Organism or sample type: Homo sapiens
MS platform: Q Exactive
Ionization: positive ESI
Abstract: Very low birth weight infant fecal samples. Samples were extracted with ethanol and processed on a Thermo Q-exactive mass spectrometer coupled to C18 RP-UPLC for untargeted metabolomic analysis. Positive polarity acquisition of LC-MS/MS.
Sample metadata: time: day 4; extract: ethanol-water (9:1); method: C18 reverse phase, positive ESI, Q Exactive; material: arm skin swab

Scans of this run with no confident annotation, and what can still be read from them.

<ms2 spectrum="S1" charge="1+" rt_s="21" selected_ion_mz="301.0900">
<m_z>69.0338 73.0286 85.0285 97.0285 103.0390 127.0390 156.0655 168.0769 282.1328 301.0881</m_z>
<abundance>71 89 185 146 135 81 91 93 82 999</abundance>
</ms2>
The ion is C11H18NaO8+. A better scan would help confirm this.
Peak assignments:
  69.0338 C4H5O+
  73.0286 C3H5O2+
  85.0285 C4H5O2+
  97.0285 C5H5O2+
  103.0390 C4H7O3+
  127.0390 C6H7O3+
  301.0881 precursor

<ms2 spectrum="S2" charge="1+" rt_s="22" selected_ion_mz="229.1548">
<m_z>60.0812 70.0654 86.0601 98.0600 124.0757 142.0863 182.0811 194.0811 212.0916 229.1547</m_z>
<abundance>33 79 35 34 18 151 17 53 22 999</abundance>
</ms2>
Likely Tmap, CC(C(=O)N1CCCC1C(=O)[O-])[N+](C)(C)C (C11H21N2O3, [M]+).
Peak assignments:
  60.0812 C3H10N+ protonated trimethylamine
  70.0654 C4H8N+ pyrrolinium (proline/pyrrolidine immonium)
  86.0601 C4H8NO+
  98.0600 C5H8NO+
  124.0757 C7H10NO+
  142.0863 C7H12NO2+
  229.1547 precursor
Chance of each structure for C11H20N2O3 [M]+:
  Tmap, CC(C(=O)N1CCCC1C(=O)[O-])[N+](C)(C)C: 76%
  none of these: 24%

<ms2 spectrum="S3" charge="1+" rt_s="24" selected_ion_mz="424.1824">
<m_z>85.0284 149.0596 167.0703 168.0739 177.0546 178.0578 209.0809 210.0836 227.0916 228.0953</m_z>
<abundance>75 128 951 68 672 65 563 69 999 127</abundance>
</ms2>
[M+NH4]+ of C17H26O11; a weak lead is COc1cc(C(O)C(CO)OC2OC(CO)C(O)C(O)C2O)cc(OC)c1O or something close to it.
Peak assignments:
  85.0284 C4H5O2+
  149.0596 C9H9O2+
  167.0703 C9H11O3+
  177.0546 C10H9O3+
  209.0809 C11H13O4+
  227.0916 C11H15O5+
Chance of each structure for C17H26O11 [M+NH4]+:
  COc1cc(C(O)C(O)CO)cc(OC)c1OC1OC(CO)C(O)C(O)C1O: 15%
  COc1cc(C(O)C(CO)OC2OC(CO)C(O)C(O)C2O)cc(OC)c1O: 13%
  COc1cc(C(OC2OC(CO)C(O)C(O)C2O)C(O)CO)cc(OC)c1O: 12%
  COc1cc(C(O)C(O)COC2OC(CO)C(O)C(O)C2O)cc(OC)c1O: 3%
  none of these: 57%

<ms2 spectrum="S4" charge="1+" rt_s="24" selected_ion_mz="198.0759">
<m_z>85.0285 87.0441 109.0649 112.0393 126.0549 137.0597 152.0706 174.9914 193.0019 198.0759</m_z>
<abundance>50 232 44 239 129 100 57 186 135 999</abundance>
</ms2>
Likely calcium adduct ion: CaC3H16N3O4+.

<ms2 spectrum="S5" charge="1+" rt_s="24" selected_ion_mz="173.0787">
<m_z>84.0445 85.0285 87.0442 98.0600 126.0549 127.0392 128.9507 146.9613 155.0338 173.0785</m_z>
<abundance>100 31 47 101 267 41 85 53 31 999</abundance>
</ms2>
Ion formula probably C6H14NaO4+. A better scan would help confirm this.

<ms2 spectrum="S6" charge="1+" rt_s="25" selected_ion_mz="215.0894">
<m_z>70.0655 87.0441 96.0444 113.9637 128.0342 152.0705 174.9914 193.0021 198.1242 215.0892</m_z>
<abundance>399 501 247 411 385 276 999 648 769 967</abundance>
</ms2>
Small ions: 87.0441 C4H7O2+, 70.0655 C4H8N+. Commonly read as 70.0655 (proline immonium), though other structures fit.

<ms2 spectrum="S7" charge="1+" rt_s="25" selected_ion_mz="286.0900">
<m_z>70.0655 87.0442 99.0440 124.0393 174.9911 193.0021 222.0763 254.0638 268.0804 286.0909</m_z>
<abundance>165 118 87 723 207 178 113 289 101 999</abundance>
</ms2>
Ion formula probably C12H16NO7+.
Peak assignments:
  70.0655 C4H8N+
  87.0442 C4H7O2+
  99.0440 C5H7O2+
  124.0393 C6H6NO2+
  222.0763 C11H12NO4+
  268.0804 C12H14NO6+
  286.0909 precursor

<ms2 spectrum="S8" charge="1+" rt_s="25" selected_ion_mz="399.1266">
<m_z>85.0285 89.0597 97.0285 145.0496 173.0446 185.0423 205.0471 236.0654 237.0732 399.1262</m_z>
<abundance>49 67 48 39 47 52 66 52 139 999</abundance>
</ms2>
C16H24NaO10+; most likely C16H24O10 as [M+Na]+. No structure assigned.
Peak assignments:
  85.0285 C4H5O2+
  89.0597 C4H9O2+
  97.0285 C5H5O2+
  145.0496 C6H9O4+
  173.0446 C7H9O5+
  185.0423 C6H10NaO5+
  205.0471 C9H10NaO4+
  236.0654 C10H13NaO5+•
  237.0732 C10H14NaO5+
  399.1262 precursor

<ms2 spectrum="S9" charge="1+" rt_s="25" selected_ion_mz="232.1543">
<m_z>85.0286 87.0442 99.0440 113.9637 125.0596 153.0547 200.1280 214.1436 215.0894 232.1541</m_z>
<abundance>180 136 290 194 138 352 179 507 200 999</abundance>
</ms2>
The ion is C11H22NO4+. A better scan would help confirm this.
Peak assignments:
  85.0286 C4H5O2+
  87.0442 C4H7O2+
  99.0440 C5H7O2+
  125.0596 C7H9O2+
  200.1280 C10H18NO3+
  214.1436 C11H20NO3+
  232.1541 precursor

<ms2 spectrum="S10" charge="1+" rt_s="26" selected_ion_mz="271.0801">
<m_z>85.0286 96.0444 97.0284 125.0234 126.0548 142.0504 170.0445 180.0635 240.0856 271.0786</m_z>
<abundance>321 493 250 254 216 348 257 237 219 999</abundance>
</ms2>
Ranked ion formulas (unconfirmed): C6H16N4O6P+ 0.14. Mass differences fit C6H10O4 to 125.0234. Small ions: 142.0504 C6H8NO3+, 85.0286 C4H5O2+.

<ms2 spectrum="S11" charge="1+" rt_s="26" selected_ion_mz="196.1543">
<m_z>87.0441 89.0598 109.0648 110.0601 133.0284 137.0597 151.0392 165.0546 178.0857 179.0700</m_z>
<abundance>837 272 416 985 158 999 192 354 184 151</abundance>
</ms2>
The ion is C8H22NO4+. A better scan would help confirm this. Some main peaks are unassigned, so the spectrum may be mixed.

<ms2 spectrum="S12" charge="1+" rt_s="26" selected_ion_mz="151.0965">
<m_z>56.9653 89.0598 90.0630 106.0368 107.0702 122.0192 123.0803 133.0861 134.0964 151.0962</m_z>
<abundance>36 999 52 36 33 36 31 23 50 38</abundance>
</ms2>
C6H15O4+; most likely C6H14O4 as [M+H]+. No structure assigned. A better scan would help confirm this.
Peak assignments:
  89.0598 C4H9O2+
  151.0962 precursor
Chance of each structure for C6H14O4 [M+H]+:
  Triethylene glycol, OCCOCCOCCO: 44%
  none of these: 56%

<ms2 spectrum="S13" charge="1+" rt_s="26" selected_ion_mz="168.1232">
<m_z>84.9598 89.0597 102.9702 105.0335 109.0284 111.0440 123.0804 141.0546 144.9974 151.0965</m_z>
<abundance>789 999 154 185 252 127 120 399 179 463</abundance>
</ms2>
[M+NH4]+ of C6H14O4; best candidate, uncertain: Triethylene glycol, OCCOCCOCCO. Some main peaks are unassigned, so the spectrum may be mixed.

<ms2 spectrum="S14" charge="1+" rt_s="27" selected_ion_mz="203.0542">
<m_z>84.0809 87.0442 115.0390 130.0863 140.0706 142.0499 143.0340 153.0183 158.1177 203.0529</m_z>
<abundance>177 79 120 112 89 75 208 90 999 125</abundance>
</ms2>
Mass differences fit C2H4O2 to 143.0340. Small ions: 142.0499 C6H8NO3+, 115.0390 C5H7O3+, 87.0442 C4H7O2+.

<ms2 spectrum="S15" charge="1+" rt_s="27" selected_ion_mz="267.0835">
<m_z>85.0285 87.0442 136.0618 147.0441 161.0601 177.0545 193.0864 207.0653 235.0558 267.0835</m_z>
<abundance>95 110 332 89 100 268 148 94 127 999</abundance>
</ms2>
Ion formula probably C11H16NaO6+. A better scan would help confirm this.
Peak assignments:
  85.0285 C4H5O2+
  87.0442 C4H7O2+
  147.0441 C9H7O2+
  161.0601 C10H9O2+
  177.0545 C10H9O3+
  193.0864 C11H13O3+
  207.0653 C11H11O4+
  267.0835 precursor

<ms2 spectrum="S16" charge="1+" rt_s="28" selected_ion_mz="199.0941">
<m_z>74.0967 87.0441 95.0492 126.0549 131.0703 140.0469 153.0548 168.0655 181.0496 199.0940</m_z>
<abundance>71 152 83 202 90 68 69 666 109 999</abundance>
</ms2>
Ion formula probably C8H16NaO4+. A better scan would help confirm this.

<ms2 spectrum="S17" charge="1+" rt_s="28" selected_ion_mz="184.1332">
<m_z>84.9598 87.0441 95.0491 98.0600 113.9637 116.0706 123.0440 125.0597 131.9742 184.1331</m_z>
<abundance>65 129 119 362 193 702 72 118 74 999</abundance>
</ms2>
C10H18NO2+; most likely C10H17NO2 as [M+H]+. No structure assigned.
Peak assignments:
  87.0441 C4H7O2+
  95.0491 C6H7O+
  98.0600 C5H8NO+
  116.0706 C5H10NO2+
  125.0597 C7H9O2+
  184.1331 precursor

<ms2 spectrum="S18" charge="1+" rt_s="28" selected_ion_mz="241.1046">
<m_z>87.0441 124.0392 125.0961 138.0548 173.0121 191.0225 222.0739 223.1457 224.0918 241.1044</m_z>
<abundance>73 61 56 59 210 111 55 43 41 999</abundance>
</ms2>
Small ions: 87.0441 C4H7O2+.

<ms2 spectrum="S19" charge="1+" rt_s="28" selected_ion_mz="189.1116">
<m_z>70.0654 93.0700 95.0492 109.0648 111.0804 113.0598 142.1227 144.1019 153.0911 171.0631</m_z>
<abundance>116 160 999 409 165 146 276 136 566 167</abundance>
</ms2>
Mass differences fit 2 H2O to 153.0911. Small ions: 70.0654 C4H8N+.

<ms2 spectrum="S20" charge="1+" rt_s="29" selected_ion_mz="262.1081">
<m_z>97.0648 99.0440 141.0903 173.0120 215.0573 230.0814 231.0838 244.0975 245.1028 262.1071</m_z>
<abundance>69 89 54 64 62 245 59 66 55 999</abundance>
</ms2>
C14H16NO4+; most likely C14H15NO4 as [M+H]+. No structure assigned.
Peak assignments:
  97.0648 C6H9O+
  99.0440 C5H7O2+
  141.0903 C8H13O2+
  215.0573 C12H9NO3+•
  230.0814 C13H12NO3+
  244.0975 C14H14NO3+
  262.1071 precursor

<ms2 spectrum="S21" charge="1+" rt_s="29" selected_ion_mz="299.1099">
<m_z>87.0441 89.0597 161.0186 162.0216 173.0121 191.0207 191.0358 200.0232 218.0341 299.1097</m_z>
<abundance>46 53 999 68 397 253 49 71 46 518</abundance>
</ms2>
Ion formula probably C12H20NaO7+. Another ion of the same compound would help confirm this. Some main peaks are unassigned, so the spectrum may be mixed.

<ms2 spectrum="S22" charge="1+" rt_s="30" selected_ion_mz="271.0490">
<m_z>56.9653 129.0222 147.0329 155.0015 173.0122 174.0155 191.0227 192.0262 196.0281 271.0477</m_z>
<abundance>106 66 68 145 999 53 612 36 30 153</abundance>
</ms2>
Reads as metal adduct ion.

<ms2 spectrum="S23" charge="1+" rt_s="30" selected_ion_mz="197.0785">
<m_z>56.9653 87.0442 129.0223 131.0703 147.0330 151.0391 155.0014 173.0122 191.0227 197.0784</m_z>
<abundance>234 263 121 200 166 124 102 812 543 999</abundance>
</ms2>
Ion formula probably C8H14NaO4+. A better scan would help confirm this. Some main peaks are unassigned, so the spectrum may be mixed.

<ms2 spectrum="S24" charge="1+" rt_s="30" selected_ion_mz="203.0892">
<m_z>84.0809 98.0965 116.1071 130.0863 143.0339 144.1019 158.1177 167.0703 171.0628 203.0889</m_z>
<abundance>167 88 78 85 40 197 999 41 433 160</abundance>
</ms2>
Mass differences fit CH4O to 171.0628. Small ions: 98.0965 C6H12N+, 84.0809 C5H10N+. Commonly read as 84.0809 (lysine or pipecolate immonium), though other structures fit.

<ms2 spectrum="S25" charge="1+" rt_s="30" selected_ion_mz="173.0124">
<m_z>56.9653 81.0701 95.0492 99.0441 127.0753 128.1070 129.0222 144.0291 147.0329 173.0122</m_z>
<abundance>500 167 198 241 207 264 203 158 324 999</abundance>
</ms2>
Mass differences fit CO2 to 129.0222.

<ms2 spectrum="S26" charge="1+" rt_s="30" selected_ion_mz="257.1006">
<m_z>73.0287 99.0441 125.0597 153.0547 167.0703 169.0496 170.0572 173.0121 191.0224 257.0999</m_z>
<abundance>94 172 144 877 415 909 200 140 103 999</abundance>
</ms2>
Ranked ion formulas (unconfirmed): C12H17O6+ 0.64. If right, neutral C12H16O6, [M+H]+. Under C12H17O6+: fragment formulas: 169.0496 C8H9O4+, 167.0703 C9H11O3+, 153.0547 C8H9O3+, 125.0597 C7H9O2+, 99.0441 C5H7O2+, 73.0287 C3H5O2+.

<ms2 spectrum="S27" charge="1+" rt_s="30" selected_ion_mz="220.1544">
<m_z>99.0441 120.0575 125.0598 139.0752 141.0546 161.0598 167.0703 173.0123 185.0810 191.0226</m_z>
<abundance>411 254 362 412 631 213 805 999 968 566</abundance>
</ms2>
Ion formula probably C10H22NO4+. A better scan would help confirm this. Some main peaks are unassigned, so the spectrum may be mixed.

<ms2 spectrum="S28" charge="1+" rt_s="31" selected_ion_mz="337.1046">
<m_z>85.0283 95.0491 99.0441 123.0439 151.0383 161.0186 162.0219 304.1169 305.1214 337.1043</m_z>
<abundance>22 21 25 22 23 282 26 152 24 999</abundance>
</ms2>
Ion formula probably C18H18NaO5+. A better scan would help confirm this.

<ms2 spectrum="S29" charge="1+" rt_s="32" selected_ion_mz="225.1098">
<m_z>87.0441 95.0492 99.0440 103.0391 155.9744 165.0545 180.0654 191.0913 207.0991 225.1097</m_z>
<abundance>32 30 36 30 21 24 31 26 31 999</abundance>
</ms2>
C10H18NaO4+; most likely C10H18O4 as [M+Na]+. No structure assigned.

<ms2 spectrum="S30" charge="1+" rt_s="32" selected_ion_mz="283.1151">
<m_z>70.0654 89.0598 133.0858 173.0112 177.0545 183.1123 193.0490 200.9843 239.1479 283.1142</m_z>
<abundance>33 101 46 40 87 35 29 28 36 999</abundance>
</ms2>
Small ions: 89.0598 C4H9O2+, 70.0654 C4H8N+. Commonly read as 89.0598 (polyethylene glycol unit), 70.0654 (proline immonium), though other structures fit.

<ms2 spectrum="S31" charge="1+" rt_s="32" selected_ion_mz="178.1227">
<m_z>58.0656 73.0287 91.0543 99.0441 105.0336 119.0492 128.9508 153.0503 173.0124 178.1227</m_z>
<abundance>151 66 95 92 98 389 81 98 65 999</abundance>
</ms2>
C11H16NO+; most likely C11H15NO as [M+H]+. No structure assigned. A better scan would help confirm this.
Peak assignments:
  58.0656 C3H8N+
  91.0543 C7H7+
  105.0336 C7H5O+
  119.0492 C8H7O+
  178.1227 precursor

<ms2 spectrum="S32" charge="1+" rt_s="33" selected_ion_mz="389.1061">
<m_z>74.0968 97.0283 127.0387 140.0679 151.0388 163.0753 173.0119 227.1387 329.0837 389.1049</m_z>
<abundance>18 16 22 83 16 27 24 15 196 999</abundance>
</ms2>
C14H22NaO11+; most likely C14H22O11 as [M+Na]+. No structure assigned. Another ion of the same compound would help confirm this.
Peak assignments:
  97.0283 C5H5O2+
  127.0387 C6H7O3+
  151.0388 C8H7O3+
  163.0753 C10H11O2+
  329.0837 C12H18NaO9+
  389.1049 precursor

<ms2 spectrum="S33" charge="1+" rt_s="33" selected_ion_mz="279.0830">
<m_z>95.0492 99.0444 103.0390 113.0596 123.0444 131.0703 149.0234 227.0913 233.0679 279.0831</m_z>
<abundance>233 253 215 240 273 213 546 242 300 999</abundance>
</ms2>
Ion formula probably C12H16NaO6+. A better scan would help confirm this.
Peak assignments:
  95.0492 C6H7O+
  99.0444 C5H7O2+
  103.0390 C4H7O3+
  113.0596 C6H9O2+
  123.0444 C7H7O2+
  131.0703 C6H11O3+
  149.0234 C8H5O3+
  227.0913 C11H15O5+
  279.0831 precursor
Chance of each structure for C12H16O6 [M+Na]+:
  phenylglucoside, OCC1OC(Oc2ccccc2)C(O)C(O)C1O: 15%
  none of these: 85%

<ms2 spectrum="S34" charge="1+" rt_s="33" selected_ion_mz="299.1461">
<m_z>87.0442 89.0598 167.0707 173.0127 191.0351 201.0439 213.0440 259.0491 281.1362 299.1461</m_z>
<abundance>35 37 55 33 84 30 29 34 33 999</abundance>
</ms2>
Mass differences fit H2O to 281.1362. Small ions: 89.0598 C4H9O2+, 87.0442 C4H7O2+. Commonly read as 89.0598 (polyethylene glycol unit), though other structures fit.
